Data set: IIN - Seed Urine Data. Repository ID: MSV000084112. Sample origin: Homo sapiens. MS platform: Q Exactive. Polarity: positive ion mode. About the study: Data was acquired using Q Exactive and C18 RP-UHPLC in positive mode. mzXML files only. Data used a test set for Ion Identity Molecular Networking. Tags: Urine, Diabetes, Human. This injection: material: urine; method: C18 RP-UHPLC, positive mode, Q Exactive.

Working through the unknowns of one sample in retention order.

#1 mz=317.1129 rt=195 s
{"peakList": [[60.0813, 5, "C3H10N+"], [81.0700, 5, "C6H9+"], [85.0285, 16, "C4H5O2+"], [130.0498, 5, "C5H8NO3+"], [155.1067, 11], [170.0600, 100, "C11H8NO+"], [171.0639, 6]]}
Assignment: Likely formula C16H16N2O5 ([M+H]+, ion C16H17N2O5+).
Chance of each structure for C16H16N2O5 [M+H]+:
O=C(O)CCC(NC(=O)C=Cc1c[nH]c2ccccc12)C(=O)O (in silico) (12%)
O=C(O)CCC(NC(=O)C=Cc1cc2ccccc2[nH]1)C(=O)O (in silico) (5%)
none of these (83%)

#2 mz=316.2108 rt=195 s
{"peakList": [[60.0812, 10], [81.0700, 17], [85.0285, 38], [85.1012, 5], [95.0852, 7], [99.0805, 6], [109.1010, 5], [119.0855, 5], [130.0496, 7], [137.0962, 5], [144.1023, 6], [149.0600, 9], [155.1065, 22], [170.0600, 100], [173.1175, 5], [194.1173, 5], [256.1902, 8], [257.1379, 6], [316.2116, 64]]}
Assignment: The ion is C16H30NO5+.

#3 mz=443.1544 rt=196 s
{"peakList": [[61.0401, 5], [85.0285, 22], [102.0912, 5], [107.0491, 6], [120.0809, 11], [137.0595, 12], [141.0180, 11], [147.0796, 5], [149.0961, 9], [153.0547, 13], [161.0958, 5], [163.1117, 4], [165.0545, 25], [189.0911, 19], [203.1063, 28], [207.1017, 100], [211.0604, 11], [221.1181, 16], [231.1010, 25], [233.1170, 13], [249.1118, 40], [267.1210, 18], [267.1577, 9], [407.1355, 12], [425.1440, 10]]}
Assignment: Neutral losses: H2O to 425.1440. Small ions: 153.0547 C8H9O3+, 149.0961 C10H13O+, 120.0809 C8H10N+, 107.0491 C7H7O+, 85.0285 C4H5O2+. Candidate ion formulas, none certain: C21H23N4O7+ 0.08. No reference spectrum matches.

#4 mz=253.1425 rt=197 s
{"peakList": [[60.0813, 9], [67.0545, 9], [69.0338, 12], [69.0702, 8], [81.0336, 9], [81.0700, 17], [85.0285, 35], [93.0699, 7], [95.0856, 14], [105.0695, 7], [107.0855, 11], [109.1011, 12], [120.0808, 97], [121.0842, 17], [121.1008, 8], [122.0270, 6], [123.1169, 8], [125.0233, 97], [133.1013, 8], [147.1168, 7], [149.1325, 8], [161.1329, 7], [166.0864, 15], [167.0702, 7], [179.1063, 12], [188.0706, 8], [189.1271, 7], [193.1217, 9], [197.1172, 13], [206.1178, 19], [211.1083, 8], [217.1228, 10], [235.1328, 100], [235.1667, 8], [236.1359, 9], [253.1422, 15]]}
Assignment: Neutral losses: H2O to 235.1328, C6H10O4 to 107.0855. Small ions: 161.1329 C12H17+, 149.1325 C11H17+, 147.1168 C11H15+, 133.1013 C10H13+, 125.0233 C6H5O3+, 123.1169 C9H15+, 121.1008 C9H13+, 120.0808 C8H10N+, 109.1011 C8H13+, 107.0855 C8H11+, 105.0695 C8H9+, 95.0856 C7H11+, 93.0699 C7H9+, 85.0285 C4H5O2+, 81.0700 C6H9+, 81.0336 C5H5O+, 69.0702 C5H9+, 69.0338 C4H5O+, 67.0545 C5H7+, 60.0813 C3H10N+. Formula: undetermined. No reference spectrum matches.

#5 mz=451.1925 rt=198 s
{"peakList": [[61.0401, 100], [81.0700, 4, "C6H9+"], [86.0964, 7], [93.0699, 9, "C7H9+"], [107.0855, 9, "C8H11+"], [109.1011, 10, "C8H13+"], [119.0857, 4, "C9H11+"], [123.1168, 8, "C9H15+"], [133.1012, 19, "C10H13+"], [135.1166, 14, "C10H15+"], [137.0597, 11, "C8H9O2+"], [151.1118, 43, "C10H15O+"], [161.1326, 7, "C12H17+"], [169.1226, 23, "C10H17O2+"], [175.1486, 8, "C13H19+"], [179.1067, 18, "C11H15O2+"], [189.0546, 43, "C11H9O3+"], [190.0579, 8], [195.1383, 11, "C12H19O2+"], [197.1176, 17, "C11H17O3+"], [203.0701, 48, "C12H11O3+"], [203.1436, 14, "C14H19O+"], [204.0738, 13], [215.1280, 48, "C11H19O4+"], [221.1548, 18], [223.1691, 4, "C14H23O2+"], [239.1645, 15, "C14H23O3+"], [274.1436, 98], [275.1213, 6], [275.1481, 22], [451.1859, 12]]}
Assignment: Likely formula C21H32O9 ([M+Na]+, ion C21H32NaO9+). This ion alone may not settle the call.

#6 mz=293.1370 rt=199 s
{"peakList": [[81.0701, 4, "C6H9+"], [147.0805, 20, "C10H11O+"], [151.0752, 4, "C9H11O2+"], [169.0864, 4, "C9H13O3+"], [197.0807, 100, "C10H13O4+ loss of C6H8O"], [198.0841, 6], [203.0702, 35, "C12H11O3+ loss of C4H10O2"], [204.0735, 11], [230.1539, 5], [261.1121, 6, "C15H17O4+ loss of CH4O"], [275.1251, 10], [293.1381, 13, "precursor"]]}
Assignment: Best ion formula, uncertain: C16H21O5+. This scan alone may not settle the call.

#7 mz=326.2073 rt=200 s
{"peakList": [[134.0964, 100, "C9H12N+"], [135.0997, 5], [148.1120, 11, "C10H14N+"], [176.1070, 45, "C11H14NO+"], [193.1335, 9, "C11H17N2O+"], [197.1285, 16, "C10H17N2O2+"], [221.1285, 21, "C12H17N2O2+"], [239.1390, 50, "C12H19N2O3+ loss of C4H9NO"], [253.1544, 18, "C13H21N2O3+ loss of C3H7NO"], [263.1391, 10, "C14H19N2O3+ loss of C2H9NO"], [281.1492, 45, "C14H21N2O4+ loss of C2H7N"], [291.1223, 7]]}
Assignment: Best ion formula, uncertain: C16H28N3O4+.

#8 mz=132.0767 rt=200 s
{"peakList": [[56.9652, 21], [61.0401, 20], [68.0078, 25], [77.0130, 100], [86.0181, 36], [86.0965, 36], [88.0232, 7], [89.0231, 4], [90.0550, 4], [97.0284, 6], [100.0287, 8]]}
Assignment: Likely formula C4H9N3O2 ([M+H]+, ion C4H10N3O2+). Some main peaks are unassigned, so the spectrum may be mixed.

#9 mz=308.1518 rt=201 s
{"peakList": [[67.0547, 22, "C5H7+"], [81.0701, 59, "C6H9+"], [84.0445, 9, "C4H6NO+"], [85.0285, 36, "C4H5O2+"], [88.0394, 8, "C3H6NO2+"], [107.0103, 7], [119.0854, 10, "C9H11+"], [123.1168, 100, "C9H15+"], [130.0500, 22, "C5H8NO3+"], [137.0598, 8, "C8H9O2+"], [141.1273, 87, "C9H17O+"], [147.1169, 9, "C11H15+"], [165.1273, 4, "C11H17O+"], [179.0158, 12], [229.1438, 19, "C12H21O4+ loss of CH5NOS"], [233.1173, 8], [241.1119, 8], [244.1121, 8], [245.1162, 7], [249.1095, 93], [259.1210, 9], [285.1007, 17], [291.1228, 13], [303.1109, 7], [308.1503, 11, "precursor"]]}
Assignment: Likely formula C13H25NO5S ([M+H]+, ion C13H26NO5S+).

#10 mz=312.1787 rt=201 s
{"peakList": [[60.0812, 16, "C3H10N+"], [85.0285, 100, "C4H5O2+"], [123.0804, 18, "C8H11O+"], [144.1019, 5, "C7H14NO2+"], [169.0860, 14, "C9H13O3+"], [197.0806, 5, "C10H13O4+"], [253.1072, 6, "C13H17O5+ loss of C3H9N"], [312.1799, 52, "precursor"]]}
Assignment: Best ion formula, uncertain: C16H26NO5+.

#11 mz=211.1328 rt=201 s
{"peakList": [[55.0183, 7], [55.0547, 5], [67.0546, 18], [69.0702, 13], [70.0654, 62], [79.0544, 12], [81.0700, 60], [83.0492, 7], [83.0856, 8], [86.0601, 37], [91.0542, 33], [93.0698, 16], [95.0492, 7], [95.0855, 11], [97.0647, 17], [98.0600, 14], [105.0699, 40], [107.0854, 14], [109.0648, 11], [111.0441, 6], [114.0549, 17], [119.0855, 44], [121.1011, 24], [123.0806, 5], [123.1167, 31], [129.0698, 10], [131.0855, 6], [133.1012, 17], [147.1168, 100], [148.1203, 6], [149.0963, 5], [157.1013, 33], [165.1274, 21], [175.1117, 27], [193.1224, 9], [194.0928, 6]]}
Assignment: Neutral losses: 2 H2O to 175.1117, CH2O2 to 165.1274, 3 H2O to 157.1013, CH2O2 + H2O to 147.1168. Small ions: 165.1274 C11H17O+, 149.0963 C10H13O+, 147.1168 C11H15+, 133.1012 C10H13+, 123.1167 C9H15+, 121.1011 C9H13+, 119.0855 C9H11+, 111.0441 C6H7O2+, 109.0648 C7H9O+, 107.0854 C8H11+, 105.0699 C8H9+, 97.0647 C6H9O+, 95.0855 C7H11+, 95.0492 C6H7O+, 93.0698 C7H9+, 91.0542 C7H7+, 83.0856 C6H11+, 83.0492 C5H7O+, 81.0700 C6H9+, 79.0544 C6H7+, 69.0702 C5H9+, 67.0546 C5H7+, 55.0183 C3H3O+. Formula: undetermined. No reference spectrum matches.

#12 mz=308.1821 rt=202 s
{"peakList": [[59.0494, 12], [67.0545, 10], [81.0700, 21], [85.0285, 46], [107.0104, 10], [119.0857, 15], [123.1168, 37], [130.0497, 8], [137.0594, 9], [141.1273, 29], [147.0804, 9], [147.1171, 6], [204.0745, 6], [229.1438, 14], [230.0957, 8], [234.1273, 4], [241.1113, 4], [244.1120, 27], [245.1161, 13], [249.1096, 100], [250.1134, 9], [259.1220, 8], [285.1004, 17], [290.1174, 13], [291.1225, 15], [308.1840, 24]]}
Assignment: Neutral losses: C3H9N to 249.1096. Small ions: 141.1273 C9H17O+, 130.0497 C5H8NO3+, 123.1168 C9H15+, 85.0285 C4H5O2+, 81.0700 C6H9+, 67.0545 C5H7+, 59.0494 C3H7O+. Formula: undetermined. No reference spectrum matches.

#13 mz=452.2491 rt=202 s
{"peakList": [[61.0400, 27], [71.0495, 8, "C4H7O+"], [81.0701, 6, "C6H9+"], [95.0853, 6, "C7H11+"], [107.0854, 7, "C8H11+"], [109.1012, 8, "C8H13+"], [125.0960, 6, "C8H13O+"], [133.1012, 5, "C10H13+"], [135.1167, 6, "C10H15+"], [149.1337, 4], [177.1642, 7, "C13H21+"], [185.0813, 5, "C9H13O4+"], [187.1476, 7, "C14H19+"], [197.0807, 10, "C10H13O4+"], [205.1586, 27, "C14H21O+"], [223.1693, 100, "C14H23O2+"], [224.1734, 7], [241.1798, 39, "C14H25O3+"], [277.1405, 10]]}
Assignment: Likely formula C20H34O10 ([M+NH4]+, ion C20H38NO10+).

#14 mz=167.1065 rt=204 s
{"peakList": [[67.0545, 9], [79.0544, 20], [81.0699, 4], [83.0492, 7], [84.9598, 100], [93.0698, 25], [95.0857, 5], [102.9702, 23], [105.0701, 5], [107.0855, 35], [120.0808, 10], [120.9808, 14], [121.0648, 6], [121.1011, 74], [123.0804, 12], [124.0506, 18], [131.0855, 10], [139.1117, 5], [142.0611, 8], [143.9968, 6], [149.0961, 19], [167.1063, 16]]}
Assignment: Neutral losses: H2O to 149.0961, CH2O2 to 121.1011, C2H4O2 to 107.0855. Small ions: 149.0961 C10H13O+, 139.1117 C9H15O+, 124.0506 C5H6N3O+, 123.0804 C8H11O+, 121.1011 C9H13+, 121.0648 C8H9O+, 120.0808 C8H10N+, 107.0855 C8H11+, 105.0701 C8H9+, 93.0698 C7H9+, 83.0492 C5H7O+, 79.0544 C6H7+, 67.0545 C5H7+. Formula: undetermined. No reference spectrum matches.

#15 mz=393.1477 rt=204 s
{"peakList": [[57.0704, 9, "C4H9+"], [71.0859, 8, "C5H11+"], [72.0810, 9, "C4H10N+"], [81.0701, 7, "C6H9+"], [88.0393, 37, "C3H6NO2+"], [93.0695, 6, "C7H9+"], [96.0443, 8, "C5H6NO+"], [98.0600, 9, "C5H8NO+"], [109.0284, 20, "C6H5O2+"], [123.1172, 8, "C9H15+"], [133.1015, 6, "C10H13+"], [137.1330, 6, "C10H17+"], [141.0180, 6, "C6H5O4+"], [147.1167, 17, "C11H15+"], [149.0234, 75, "C8H5O3+"], [150.0269, 38], [155.0158, 6, "C7H7O2S+"], [165.1277, 24, "C11H17O+"], [181.1223, 5, "C11H17O2+"], [183.1385, 7, "C11H19O2+"], [193.0318, 52, "C10H9O2S+"], [208.0426, 6, "C10H10NO2S+"], [209.0277, 6], [217.0314, 6, "C12H9O2S+"], [227.0381, 10, "C10H11O4S+"], [231.0488, 5], [233.0265, 22, "C12H9O3S+"], [235.0430, 8, "C12H11O3S+"], [262.0538, 17, "C13H12NO3S+"], [262.1432, 6, "C15H20NO3+"], [276.0680, 100, "C14H14NO3S+"], [277.0518, 18, "C14H13O4S+"], [304.0642, 7, "C15H14NO4S+ loss of C4H11NO"], [322.0739, 26, "C15H16NO5S+ loss of C4H9N"], [330.1159, 7, "C18H20NO3S+ loss of CH5NO2"], [393.1464, 13, "precursor"]]}
Assignment: Likely formula C19H24N2O5S ([M+H]+, ion C19H25N2O5S+). This scan alone may not settle the call.

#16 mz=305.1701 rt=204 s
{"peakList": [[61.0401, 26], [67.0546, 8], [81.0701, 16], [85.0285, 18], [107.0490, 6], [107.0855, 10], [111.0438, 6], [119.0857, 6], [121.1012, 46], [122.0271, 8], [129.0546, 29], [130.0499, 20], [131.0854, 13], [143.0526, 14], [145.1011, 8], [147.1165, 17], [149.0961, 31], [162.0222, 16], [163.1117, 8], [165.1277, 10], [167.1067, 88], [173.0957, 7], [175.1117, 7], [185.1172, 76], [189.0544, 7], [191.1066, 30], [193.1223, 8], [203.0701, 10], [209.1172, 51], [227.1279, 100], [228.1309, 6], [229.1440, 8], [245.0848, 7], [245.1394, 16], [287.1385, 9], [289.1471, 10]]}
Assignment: Candidate ion formulas, none certain: C13H25N2O6+ 0.51. Top candidate: [M+H]+ of C13H24N2O6. If C13H25N2O6+: assigned ions: 245.1394 C12H21O5+, 229.1440 C12H21O4+, 227.1279 C12H19O4+, 209.1172 C12H17O3+, 193.1223 C12H17O2+, 191.1066 C12H15O2+, 185.1172 C10H17O3+, 175.1117 C12H15O+, 173.0957 C12H13O+, 167.1067 C10H15O2+, 165.1277 C11H17O+, 163.1117 C11H15O+, 149.0961 C10H13O+, 147.1165 C11H15+, 145.1011 C11H13+, 131.0854 C10H11+, 130.0499 C5H8NO3+, 129.0546 C6H9O3+, 121.1012 C9H13+, 119.0857 C9H11+, 111.0438 C6H7O2+, 107.0855 C8H11+, 107.0490 C7H7O+, 85.0285 C4H5O2+, 81.0701 C6H9+, 67.0546 C5H7+. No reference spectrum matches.
